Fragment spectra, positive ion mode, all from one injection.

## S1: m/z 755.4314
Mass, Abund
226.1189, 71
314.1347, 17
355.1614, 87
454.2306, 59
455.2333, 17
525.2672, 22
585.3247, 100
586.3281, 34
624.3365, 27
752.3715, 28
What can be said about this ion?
Ion C34H59N8O11+, likely [M+H]+ of C34H58N8O11; structure open. tR 213 s.

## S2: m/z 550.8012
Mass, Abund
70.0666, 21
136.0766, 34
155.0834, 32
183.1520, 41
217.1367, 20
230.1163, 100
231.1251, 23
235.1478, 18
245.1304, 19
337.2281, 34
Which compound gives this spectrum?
Fragments with one fitting formula: 70.0666 C4H8N+. No formula scored well. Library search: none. tR 232 s.

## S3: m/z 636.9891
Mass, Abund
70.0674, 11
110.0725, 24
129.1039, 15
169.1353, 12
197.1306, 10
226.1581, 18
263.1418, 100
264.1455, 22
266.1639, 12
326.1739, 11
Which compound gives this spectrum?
No formula scored well. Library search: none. tR 217 s.

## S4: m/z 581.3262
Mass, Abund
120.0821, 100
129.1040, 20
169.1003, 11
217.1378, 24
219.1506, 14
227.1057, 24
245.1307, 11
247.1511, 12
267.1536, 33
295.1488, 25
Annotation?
No formula scored well. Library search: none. tR 255 s.

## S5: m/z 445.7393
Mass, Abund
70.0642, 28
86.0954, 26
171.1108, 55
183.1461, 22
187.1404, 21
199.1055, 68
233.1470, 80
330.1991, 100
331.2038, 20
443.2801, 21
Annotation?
Fragments with one fitting formula: 86.0954 C5H12N+, 70.0642 C4H8N+. No formula scored well. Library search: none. tR 195 s.

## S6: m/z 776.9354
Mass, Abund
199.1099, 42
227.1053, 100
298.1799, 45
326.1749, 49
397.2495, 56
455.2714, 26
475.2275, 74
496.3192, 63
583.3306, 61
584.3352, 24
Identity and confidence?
No formula scored well. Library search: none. tR 267 s.

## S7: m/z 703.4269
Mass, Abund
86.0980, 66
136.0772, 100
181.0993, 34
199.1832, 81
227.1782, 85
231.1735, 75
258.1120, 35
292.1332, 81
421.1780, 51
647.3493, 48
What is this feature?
Fragments with one fitting formula: 86.0980 C5H12N+. No formula scored well. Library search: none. tR 277 s.

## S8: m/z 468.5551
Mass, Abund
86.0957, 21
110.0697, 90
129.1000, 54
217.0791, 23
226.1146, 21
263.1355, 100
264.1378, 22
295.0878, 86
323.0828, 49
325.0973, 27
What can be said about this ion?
Fragments with one fitting formula: 86.0957 C5H12N+. No formula scored well. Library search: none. tR 199 s.

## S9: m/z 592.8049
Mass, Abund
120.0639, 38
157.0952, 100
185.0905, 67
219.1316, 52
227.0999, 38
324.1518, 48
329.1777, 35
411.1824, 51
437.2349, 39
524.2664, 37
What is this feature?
Fragments with one fitting formula: 120.0639 C4H10NO3+. No formula scored well. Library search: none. tR 191 s.

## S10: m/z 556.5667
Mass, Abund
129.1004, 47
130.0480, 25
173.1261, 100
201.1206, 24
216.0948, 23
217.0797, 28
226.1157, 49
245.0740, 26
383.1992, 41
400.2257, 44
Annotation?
No formula scored well. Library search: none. tR 191 s.

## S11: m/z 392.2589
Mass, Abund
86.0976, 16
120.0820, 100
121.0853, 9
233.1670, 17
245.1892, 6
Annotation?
Tentatively Phe-Ile-Leu, CCC(C)C(NC(=O)C(N)Cc1ccccc1)C(=O)NC(CC(C)C)C(=O)O or a related isomer (C21H33N3O4, [M+H]+). tR 230 s.

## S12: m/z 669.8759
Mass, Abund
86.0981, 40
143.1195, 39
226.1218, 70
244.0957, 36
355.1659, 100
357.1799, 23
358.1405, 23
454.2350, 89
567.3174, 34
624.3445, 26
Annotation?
Fragments with one fitting formula: 86.0981 C5H12N+. No formula scored well. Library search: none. tR 242 s.

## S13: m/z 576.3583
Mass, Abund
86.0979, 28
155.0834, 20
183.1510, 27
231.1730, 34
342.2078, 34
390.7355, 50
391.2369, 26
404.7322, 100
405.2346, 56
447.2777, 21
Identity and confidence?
Fragments with one fitting formula: 86.0979 C5H12N+. No formula scored well. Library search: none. tR 245 s.

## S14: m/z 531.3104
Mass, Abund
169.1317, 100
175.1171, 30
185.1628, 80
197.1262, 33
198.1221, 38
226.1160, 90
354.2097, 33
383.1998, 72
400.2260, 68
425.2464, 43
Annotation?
No formula scored well. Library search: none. tR 188 s.

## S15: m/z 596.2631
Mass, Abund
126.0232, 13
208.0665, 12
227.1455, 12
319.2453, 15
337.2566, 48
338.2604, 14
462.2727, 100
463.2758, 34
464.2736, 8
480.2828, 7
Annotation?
Tentative composition C26H46NO10S2+. This ion alone may not settle the call. tR 235 s.

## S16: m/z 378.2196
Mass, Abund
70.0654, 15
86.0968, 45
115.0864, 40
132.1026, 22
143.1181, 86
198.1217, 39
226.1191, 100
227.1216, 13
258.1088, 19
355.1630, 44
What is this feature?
Fragments with one fitting formula: 115.0864 C5H11N2O+, 86.0968 C5H12N+, 70.0654 C4H8N+. No formula scored well. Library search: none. tR 212 s.

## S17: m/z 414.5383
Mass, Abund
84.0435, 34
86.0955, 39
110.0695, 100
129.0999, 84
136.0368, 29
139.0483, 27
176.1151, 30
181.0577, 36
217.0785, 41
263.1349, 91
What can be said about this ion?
Fragments with one fitting formula: 86.0955 C5H12N+. No formula scored well. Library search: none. tR 199 s.

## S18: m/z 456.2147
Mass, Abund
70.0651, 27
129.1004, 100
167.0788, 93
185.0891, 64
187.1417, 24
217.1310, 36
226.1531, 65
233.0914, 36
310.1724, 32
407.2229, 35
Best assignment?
Fragments with one fitting formula: 70.0651 C4H8N+. No formula scored well. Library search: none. tR 202 s.

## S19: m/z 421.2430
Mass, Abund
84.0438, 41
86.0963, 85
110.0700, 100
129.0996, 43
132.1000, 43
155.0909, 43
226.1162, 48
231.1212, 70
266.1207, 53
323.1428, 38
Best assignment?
Fragments with one fitting formula: 86.0963 C5H12N+. No formula scored well. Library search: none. tR 190 s.

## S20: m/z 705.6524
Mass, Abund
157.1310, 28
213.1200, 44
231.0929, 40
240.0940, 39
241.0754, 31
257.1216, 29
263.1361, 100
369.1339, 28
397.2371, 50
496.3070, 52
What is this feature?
No formula scored well. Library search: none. tR 203 s.

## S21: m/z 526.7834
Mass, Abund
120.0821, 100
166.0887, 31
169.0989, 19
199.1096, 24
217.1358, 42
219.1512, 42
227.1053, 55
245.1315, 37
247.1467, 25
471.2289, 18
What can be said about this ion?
No formula scored well. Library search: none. tR 268 s.

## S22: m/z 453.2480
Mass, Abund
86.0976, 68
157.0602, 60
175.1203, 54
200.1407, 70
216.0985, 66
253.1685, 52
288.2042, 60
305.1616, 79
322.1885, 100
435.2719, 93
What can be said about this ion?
Fragments with one fitting formula: 86.0976 C5H12N+. No formula scored well. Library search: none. tR 214 s.

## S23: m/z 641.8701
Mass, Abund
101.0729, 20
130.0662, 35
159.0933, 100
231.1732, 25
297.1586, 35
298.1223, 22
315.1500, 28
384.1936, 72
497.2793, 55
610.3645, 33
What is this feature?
Fragments with one fitting formula: 101.0729 C4H9N2O+. No formula scored well. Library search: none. tR 256 s.

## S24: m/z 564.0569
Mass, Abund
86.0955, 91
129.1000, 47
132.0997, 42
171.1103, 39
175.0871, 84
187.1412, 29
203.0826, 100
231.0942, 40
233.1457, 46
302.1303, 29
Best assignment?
Fragments with one fitting formula: 86.0955 C5H12N+. No formula scored well. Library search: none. tR 201 s.

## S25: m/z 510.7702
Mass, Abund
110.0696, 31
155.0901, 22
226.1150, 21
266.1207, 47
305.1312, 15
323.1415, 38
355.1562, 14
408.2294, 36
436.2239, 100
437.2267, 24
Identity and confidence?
No formula scored well. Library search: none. tR 196 s.

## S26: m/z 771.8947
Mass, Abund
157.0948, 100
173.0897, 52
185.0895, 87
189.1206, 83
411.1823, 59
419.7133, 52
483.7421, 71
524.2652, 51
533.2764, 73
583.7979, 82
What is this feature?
No formula scored well. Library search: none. tR 205 s.

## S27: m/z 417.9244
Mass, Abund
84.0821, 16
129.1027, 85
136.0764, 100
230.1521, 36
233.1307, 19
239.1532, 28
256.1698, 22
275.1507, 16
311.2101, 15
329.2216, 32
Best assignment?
Fragments with one fitting formula: 84.0821 C5H10N+. No formula scored well. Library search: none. tR 215 s.

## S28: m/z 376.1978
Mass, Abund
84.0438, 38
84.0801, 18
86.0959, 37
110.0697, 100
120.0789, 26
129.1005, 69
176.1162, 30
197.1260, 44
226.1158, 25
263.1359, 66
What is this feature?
Fragments with one fitting formula: 86.0959 C5H12N+, 84.0801 C5H10N+. No formula scored well. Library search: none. tR 190 s.

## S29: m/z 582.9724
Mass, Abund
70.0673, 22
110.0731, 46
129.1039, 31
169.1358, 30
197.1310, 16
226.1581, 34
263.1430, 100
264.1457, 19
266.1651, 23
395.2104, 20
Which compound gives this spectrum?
Fragments with one fitting formula: 169.1358 C9H17N2O+. No formula scored well. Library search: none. tR 218 s.

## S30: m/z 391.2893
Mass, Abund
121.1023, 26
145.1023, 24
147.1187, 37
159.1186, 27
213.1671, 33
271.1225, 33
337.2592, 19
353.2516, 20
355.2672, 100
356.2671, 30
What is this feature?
Losses from the precursor: 2 H2O to 355.2672, 3 H2O to 337.2592. Ion C24H39O4+, likely [M+H]+ of C24H38O4; structure open. A better scan would help confirm this. tR 275 s.
Possible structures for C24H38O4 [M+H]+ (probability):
0.07 CC(CCC(=O)O)C1CCC2C3CC(=O)C4CC(O)CCC4(C)C3CCC12C
0.04 3beta,7beta-Dihydroxychol-5-en-24-oic Acid, CC(CCC(=O)O)C1CCC2C3C(O)C=C4CC(O)CCC4(C)C3CCC12C
0.89 not listed

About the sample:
Organism: Mus musculus
Mass spectrometer: impact
Study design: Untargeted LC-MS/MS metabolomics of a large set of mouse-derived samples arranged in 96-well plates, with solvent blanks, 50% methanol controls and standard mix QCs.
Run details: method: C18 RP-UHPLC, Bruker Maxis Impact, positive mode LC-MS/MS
